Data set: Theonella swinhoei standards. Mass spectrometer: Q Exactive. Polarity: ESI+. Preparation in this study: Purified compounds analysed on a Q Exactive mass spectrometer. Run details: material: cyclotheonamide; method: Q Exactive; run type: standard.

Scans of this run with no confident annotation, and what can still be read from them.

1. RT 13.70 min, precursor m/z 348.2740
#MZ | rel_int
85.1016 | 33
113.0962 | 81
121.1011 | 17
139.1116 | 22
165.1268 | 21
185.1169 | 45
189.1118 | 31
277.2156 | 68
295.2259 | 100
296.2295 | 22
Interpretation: The ion is C18H38NO5+. Likely class: Fatty Acyls. Confidence 0.99.
Fragment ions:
m/z 277.2156 C18H29O2+
m/z 189.1118 C9H17O4+
m/z 185.1169 C10H17O3+
m/z 165.1268 C11H17O+
m/z 139.1116 C9H15O+
m/z 121.1011 C9H13+
m/z 113.0962 C7H13O+
m/z 85.1016 C6H13+

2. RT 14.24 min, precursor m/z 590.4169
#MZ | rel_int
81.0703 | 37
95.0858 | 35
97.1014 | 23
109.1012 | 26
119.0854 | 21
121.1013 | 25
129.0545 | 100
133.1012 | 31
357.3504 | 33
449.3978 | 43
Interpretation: Tentative composition C31H61NO7P+. Likely class: Glycerophospholipids. Confidence 0.90.
Fragment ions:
m/z 449.3978 C29H53O3+
m/z 133.1012 C10H13+
m/z 129.0545 C6H9O3+
m/z 121.1013 C9H13+
m/z 119.0854 C9H11+
m/z 109.1012 C8H13+
m/z 97.1014 C7H13+
m/z 95.0858 C7H11+
m/z 81.0703 C6H9+

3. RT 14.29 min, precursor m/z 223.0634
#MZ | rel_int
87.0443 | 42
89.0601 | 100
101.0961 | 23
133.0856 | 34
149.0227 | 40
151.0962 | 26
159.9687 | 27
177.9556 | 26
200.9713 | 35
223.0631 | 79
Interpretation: Fragments with one fitting formula: 89.0601 C4H9O2+, 87.0443 C4H7O2+. Commonly read as 89.0601 (polyethylene glycol unit), though other structures fit.

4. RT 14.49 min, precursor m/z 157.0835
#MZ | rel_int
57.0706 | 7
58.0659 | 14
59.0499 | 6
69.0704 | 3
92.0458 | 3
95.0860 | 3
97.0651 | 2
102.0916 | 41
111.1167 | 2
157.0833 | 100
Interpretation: Fragments with one fitting formula: 59.0499 C3H7O+, 57.0706 C4H9+.

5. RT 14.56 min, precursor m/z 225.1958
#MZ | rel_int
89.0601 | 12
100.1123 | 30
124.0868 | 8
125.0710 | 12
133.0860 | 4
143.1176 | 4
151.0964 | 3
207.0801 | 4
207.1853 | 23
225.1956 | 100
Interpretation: Tentatively Dicyclohexylurea, O=C(NC1CCCCC1)NC1CCCCC1 (C13H24N2O, [M+H]+). Likely class: Organic carbonic acids and derivatives. Confidence 0.53.
Chance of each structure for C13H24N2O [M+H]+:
Dicyclohexylurea, O=C(NC1CCCCC1)NC1CCCCC1, p=0.53
not listed, p=0.47
Fragment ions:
m/z 225.1956 C13H25N2O+ precursor
m/z 207.1853 C13H23N2+
m/z 143.1176 C7H15N2O+
m/z 125.0710 C6H9N2O+
m/z 100.1123 C6H14N+

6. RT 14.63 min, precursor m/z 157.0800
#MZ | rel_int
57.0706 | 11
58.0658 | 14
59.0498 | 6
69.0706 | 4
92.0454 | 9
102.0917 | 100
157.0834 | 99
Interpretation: Fragments with one fitting formula: 58.0658 C3H8N+, 57.0706 C4H9+.

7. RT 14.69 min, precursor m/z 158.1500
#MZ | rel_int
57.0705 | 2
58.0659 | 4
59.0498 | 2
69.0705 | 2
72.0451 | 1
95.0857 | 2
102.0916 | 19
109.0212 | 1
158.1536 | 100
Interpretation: No confident match or formula.

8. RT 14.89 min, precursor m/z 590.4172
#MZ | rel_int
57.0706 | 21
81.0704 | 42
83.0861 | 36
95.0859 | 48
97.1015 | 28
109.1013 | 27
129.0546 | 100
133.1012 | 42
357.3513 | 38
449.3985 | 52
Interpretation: Tentative composition C31H61NO7P+. Likely class: Glycerophospholipids. Confidence 0.90.
Fragment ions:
m/z 449.3985 C29H53O3+
m/z 357.3513 C26H45+
m/z 133.1012 C10H13+
m/z 129.0546 C6H9O3+
m/z 109.1013 C8H13+
m/z 97.1015 C7H13+
m/z 95.0859 C7H11+
m/z 83.0861 C6H11+
m/z 81.0704 C6H9+
m/z 57.0706 C4H9+

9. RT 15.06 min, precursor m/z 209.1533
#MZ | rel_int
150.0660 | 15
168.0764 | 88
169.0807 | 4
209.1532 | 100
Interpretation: Tentative composition C13H21O2+. Much of the strong signal is not assigned to this ion.

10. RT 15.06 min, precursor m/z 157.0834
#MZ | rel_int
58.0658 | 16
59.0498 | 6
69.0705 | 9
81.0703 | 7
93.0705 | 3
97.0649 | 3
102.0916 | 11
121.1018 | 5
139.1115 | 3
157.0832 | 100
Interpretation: Tentative composition C6H14NaO3+. The call may need more than this one scan.

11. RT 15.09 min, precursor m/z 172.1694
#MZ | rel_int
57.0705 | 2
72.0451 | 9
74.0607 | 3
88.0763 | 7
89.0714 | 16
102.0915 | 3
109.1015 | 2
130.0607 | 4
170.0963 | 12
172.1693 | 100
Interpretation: Likely formula C10H21NO ([M+H]+, ion C10H22NO+).

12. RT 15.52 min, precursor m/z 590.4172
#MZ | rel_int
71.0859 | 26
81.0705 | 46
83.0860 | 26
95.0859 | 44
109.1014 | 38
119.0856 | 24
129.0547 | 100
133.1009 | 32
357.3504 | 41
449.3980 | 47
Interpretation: Tentative composition C31H61NO7P+. Likely class: Glycerophospholipids. Confidence 0.90.
Fragment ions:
m/z 449.3980 C29H53O3+
m/z 133.1009 C10H13+
m/z 129.0547 C6H9O3+
m/z 119.0856 C9H11+
m/z 109.1014 C8H13+
m/z 95.0859 C7H11+
m/z 83.0860 C6H11+
m/z 81.0705 C6H9+
m/z 71.0859 C5H11+

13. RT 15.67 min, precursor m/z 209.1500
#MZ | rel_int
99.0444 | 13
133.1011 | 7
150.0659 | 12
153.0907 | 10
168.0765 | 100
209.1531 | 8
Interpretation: Unknown.

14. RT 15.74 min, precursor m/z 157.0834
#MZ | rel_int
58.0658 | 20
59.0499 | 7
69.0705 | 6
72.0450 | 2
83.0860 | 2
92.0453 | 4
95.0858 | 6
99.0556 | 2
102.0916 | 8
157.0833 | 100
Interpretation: Fragments with one fitting formula: 99.0556 C4H7N2O+, 59.0499 C3H7O+.

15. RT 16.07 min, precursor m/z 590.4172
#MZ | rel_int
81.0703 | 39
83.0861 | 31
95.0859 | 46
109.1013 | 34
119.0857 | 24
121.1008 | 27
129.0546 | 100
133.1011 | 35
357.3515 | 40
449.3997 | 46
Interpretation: Tentative composition C31H61NO7P+. Likely class: Glycerophospholipids. Confidence 0.90.
Fragment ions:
m/z 449.3997 C29H53O3+
m/z 357.3515 C26H45+
m/z 133.1011 C10H13+
m/z 129.0546 C6H9O3+
m/z 121.1008 C9H13+
m/z 119.0857 C9H11+
m/z 109.1013 C8H13+
m/z 95.0859 C7H11+
m/z 83.0861 C6H11+
m/z 81.0703 C6H9+

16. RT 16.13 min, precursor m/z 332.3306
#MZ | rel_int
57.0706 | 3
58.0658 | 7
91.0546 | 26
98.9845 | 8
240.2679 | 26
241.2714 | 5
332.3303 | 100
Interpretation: Tentative composition C23H42N+. The call may need more than this one scan.

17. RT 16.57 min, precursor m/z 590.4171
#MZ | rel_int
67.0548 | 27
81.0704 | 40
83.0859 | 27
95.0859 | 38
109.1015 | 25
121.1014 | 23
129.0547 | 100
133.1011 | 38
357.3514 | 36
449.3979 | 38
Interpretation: Tentative composition C31H61NO7P+. Likely class: Glycerophospholipids. Confidence 0.90.
Fragment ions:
m/z 449.3979 C29H53O3+
m/z 357.3514 C26H45+
m/z 133.1011 C10H13+
m/z 129.0547 C6H9O3+
m/z 121.1014 C9H13+
m/z 109.1015 C8H13+
m/z 95.0859 C7H11+
m/z 83.0859 C6H11+
m/z 81.0704 C6H9+
m/z 67.0548 C5H7+

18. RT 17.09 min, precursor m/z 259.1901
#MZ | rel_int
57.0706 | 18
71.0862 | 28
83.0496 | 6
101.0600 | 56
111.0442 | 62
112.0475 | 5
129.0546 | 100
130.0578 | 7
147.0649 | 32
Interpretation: Likely Mono(2-ethylhexyl) adipate, CCCCC(CC)COC(=O)CCCCC(=O)O or a close isomer (C14H26O4, [M+H]+). Likely class: Fatty Acyls. Confidence 0.83.
Chance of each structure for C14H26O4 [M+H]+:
Mono(2-ethylhexyl) adipate, CCCCC(CC)COC(=O)CCCCC(=O)O, p=0.40
Diisobutyl adipate, CC(C)COC(=O)CCCCC(=O)OCC(C)C, p=0.04
not listed, p=0.56
Fragment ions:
m/z 147.0649 C6H11O4+
m/z 129.0546 C6H9O3+
m/z 111.0442 C6H7O2+
m/z 101.0600 C5H9O2+
m/z 83.0496 C5H7O+
m/z 71.0862 C5H11+
m/z 57.0706 C4H9+

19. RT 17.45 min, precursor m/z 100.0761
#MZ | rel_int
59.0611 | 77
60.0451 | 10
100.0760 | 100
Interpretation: The ion is C5H10NO+.

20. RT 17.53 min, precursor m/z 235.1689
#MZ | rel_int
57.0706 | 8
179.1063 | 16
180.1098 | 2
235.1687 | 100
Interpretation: Tentatively 3,5-Ditert-butyl-4-hydroxybenzaldehyde, CC(C)(C)c1cc(C=O)cc(C(C)(C)C)c1O (C15H22O2, [M+H]+). Confidence 0.69.
Chance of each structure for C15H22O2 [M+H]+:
3,5-Ditert-butyl-4-hydroxybenzaldehyde, CC(C)(C)c1cc(C=O)cc(C(C)(C)C)c1O, p=0.69
3,5-Di-tert-butylsalicylaldehyde, CC(C)(C)c1cc(C=O)c(O)c(C(C)(C)C)c1, p=0.19
3,5-Di-tert-butylbenzoic acid, CC(C)(C)c1cc(C(=O)O)cc(C(C)(C)C)c1, p=0.03
not listed, p=0.09
Fragment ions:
m/z 235.1687 C15H23O2+ precursor
m/z 179.1063 C11H15O2+
m/z 57.0706 C4H9+

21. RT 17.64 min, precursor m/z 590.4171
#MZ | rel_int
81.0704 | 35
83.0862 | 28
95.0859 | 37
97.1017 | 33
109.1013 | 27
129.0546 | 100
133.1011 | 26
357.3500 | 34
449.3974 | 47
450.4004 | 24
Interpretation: Likely formula C31H60NO7P ([M+H]+, ion C31H61NO7P+). Likely class: Glycerophospholipids. Confidence 0.90.
Fragment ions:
m/z 133.1011 C10H13+
m/z 129.0546 C6H9O3+
m/z 109.1013 C8H13+
m/z 97.1017 C7H13+
m/z 95.0859 C7H11+
m/z 83.0862 C6H11+
m/z 81.0704 C6H9+

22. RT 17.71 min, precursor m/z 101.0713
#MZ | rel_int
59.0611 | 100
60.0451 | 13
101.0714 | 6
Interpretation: Likely formula C4H8N2O ([M+H]+, ion C4H9N2O+). Likely class: Carboxylic acids and derivatives. Confidence 0.82.
Chance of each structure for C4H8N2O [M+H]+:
N-(1-aminoethylidene)acetamide, CC(=O)N=C(C)N, p=0.20
N-(methyliminomethyl)acetamide, CN=CNC(C)=O, p=0.05
not listed, p=0.75
Fragment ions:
m/z 101.0714 C4H9N2O+ precursor
m/z 60.0451 C2H6NO+
m/z 59.0611 C2H7N2+

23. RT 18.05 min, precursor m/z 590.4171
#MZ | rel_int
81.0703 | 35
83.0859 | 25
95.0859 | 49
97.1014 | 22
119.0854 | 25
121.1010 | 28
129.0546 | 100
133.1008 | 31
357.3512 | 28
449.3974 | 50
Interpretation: Likely formula C31H60NO7P ([M+H]+, ion C31H61NO7P+). Likely class: Glycerophospholipids. Confidence 0.90.
Fragment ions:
m/z 357.3512 C26H45+
m/z 133.1008 C10H13+
m/z 129.0546 C6H9O3+
m/z 121.1010 C9H13+
m/z 119.0854 C9H11+
m/z 97.1014 C7H13+
m/z 95.0859 C7H11+
m/z 83.0859 C6H11+
m/z 81.0703 C6H9+

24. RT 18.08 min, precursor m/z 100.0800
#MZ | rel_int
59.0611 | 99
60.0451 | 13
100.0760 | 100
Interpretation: Not annotated.

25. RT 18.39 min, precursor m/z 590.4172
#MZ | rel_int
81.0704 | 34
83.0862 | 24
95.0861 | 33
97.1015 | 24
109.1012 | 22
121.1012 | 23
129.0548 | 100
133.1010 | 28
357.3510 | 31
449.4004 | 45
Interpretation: Likely formula C31H60NO7P ([M+H]+, ion C31H61NO7P+). Likely class: Glycerophospholipids. Confidence 0.90.
Fragment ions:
m/z 449.4004 C29H53O3+
m/z 357.3510 C26H45+
m/z 133.1010 C10H13+
m/z 129.0548 C6H9O3+
m/z 121.1012 C9H13+
m/z 109.1012 C8H13+
m/z 97.1015 C7H13+
m/z 95.0861 C7H11+
m/z 83.0862 C6H11+
m/z 81.0704 C6H9+

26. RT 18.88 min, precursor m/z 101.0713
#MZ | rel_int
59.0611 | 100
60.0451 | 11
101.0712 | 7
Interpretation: Likely formula C4H8N2O ([M+H]+, ion C4H9N2O+). Likely class: Carboxylic acids and derivatives. Confidence 0.82.
Chance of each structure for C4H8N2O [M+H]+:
N-(1-aminoethylidene)acetamide, CC(=O)N=C(C)N, p=0.20
N-(methyliminomethyl)acetamide, CN=CNC(C)=O, p=0.05
not listed, p=0.75
Fragment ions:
m/z 101.0712 C4H9N2O+ precursor
m/z 60.0451 C2H6NO+
m/z 59.0611 C2H7N2+

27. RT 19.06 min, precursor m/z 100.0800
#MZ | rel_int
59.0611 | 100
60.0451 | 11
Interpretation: Unknown.

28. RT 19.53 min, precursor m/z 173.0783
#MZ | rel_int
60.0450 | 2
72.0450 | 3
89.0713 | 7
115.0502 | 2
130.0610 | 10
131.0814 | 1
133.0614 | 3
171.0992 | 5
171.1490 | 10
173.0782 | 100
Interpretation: Fragments with one fitting formula: 131.0814 C5H11N2O2+, 115.0502 C4H7N2O2+.

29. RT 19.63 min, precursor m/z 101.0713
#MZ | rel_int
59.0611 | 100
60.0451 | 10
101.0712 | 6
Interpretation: Likely formula C4H8N2O ([M+H]+, ion C4H9N2O+). Likely class: Carboxylic acids and derivatives. Confidence 0.82.
Chance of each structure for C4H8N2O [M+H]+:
N-(1-aminoethylidene)acetamide, CC(=O)N=C(C)N, p=0.20
N-(methyliminomethyl)acetamide, CN=CNC(C)=O, p=0.05
not listed, p=0.75
Fragment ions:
m/z 101.0712 C4H9N2O+ precursor
m/z 60.0451 C2H6NO+
m/z 59.0611 C2H7N2+

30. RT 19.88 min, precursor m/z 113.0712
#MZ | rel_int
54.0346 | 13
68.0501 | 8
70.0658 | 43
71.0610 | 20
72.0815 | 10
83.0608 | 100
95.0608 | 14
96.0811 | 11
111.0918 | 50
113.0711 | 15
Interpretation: Likely formula C5H8N2O ([M+H]+, ion C5H9N2O+). Confidence 0.72.
Chance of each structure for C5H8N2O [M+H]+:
2H-pyrimidin-1-ylmethanol, OCN1C=CC=NC1, p=0.05
3-(2-oxoethylamino)propanenitrile, N#CCCNCC=O, p=0.05
not listed, p=0.90
Fragment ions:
m/z 113.0711 C5H9N2O+ precursor
m/z 95.0608 C5H7N2+
m/z 83.0608 C4H7N2+
m/z 71.0610 C3H7N2+
m/z 70.0658 C4H8N+
m/z 68.0501 C4H6N+
m/z 54.0346 C3H4N+

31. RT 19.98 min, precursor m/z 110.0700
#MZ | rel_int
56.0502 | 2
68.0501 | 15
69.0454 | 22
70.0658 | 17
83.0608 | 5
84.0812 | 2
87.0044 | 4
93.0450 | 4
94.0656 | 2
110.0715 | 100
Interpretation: Losses from the precursor: NH3 to 93.0450. Fragments with one fitting formula: 93.0450 C5H5N2+, 83.0608 C4H7N2+, 69.0454 C3H5N2+, 68.0501 C4H6N+, 56.0502 C3H6N+.

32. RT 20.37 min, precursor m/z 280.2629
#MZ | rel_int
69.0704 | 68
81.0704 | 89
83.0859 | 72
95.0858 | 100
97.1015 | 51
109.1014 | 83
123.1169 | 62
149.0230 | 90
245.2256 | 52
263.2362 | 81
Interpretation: A weak lead: FA 18:2 amide, C18H33NO, [M+H]+. Confidence 0.53.
Fragment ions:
m/z 123.1169 C9H15+
m/z 109.1014 C8H13+
m/z 97.1015 C7H13+
m/z 95.0858 C7H11+
m/z 83.0859 C6H11+
m/z 81.0704 C6H9+
m/z 69.0704 C5H9+

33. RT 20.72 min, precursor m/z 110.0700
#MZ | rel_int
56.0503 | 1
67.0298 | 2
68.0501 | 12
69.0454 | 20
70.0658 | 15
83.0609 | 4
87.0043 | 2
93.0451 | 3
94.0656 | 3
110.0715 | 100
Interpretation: Fragments with one fitting formula: 93.0451 C5H5N2+, 83.0609 C4H7N2+, 69.0454 C3H5N2+, 68.0501 C4H6N+, 56.0503 C3H6N+.

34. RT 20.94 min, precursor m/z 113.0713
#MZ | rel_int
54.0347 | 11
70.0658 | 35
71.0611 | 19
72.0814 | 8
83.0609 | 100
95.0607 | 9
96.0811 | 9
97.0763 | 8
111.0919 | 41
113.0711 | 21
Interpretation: Likely formula C5H8N2O ([M+H]+, ion C5H9N2O+). Confidence 0.73.
Chance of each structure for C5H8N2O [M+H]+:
2H-pyrimidin-1-ylmethanol, OCN1C=CC=NC1, p=0.05
3-(2-oxoethylamino)propanenitrile, N#CCCNCC=O, p=0.05
not listed, p=0.90
Fragment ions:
m/z 113.0711 C5H9N2O+ precursor
m/z 95.0607 C5H7N2+
m/z 83.0609 C4H7N2+
m/z 71.0611 C3H7N2+
m/z 70.0658 C4H8N+
m/z 54.0347 C3H4N+
